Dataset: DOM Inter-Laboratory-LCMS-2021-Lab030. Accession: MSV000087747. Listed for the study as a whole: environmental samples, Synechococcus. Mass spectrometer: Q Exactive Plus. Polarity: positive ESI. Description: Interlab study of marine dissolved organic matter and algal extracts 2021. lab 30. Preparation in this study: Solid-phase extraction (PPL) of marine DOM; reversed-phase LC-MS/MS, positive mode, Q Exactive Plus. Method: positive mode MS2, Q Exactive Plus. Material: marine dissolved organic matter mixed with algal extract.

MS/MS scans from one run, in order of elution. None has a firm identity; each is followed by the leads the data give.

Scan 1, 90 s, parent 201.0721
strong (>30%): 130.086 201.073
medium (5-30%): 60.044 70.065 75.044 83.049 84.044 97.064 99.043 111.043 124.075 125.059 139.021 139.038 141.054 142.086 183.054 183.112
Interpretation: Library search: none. Formula: undetermined. Low-mass fragments fit 75.044 C3H7O2+.

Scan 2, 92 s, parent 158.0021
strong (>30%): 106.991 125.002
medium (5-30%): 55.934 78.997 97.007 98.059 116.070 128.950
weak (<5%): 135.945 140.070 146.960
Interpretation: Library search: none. Formula: undetermined.

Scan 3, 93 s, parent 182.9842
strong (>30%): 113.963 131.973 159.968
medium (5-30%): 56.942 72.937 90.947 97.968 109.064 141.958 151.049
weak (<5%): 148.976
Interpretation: Likely inorganic or metal-containing ion.
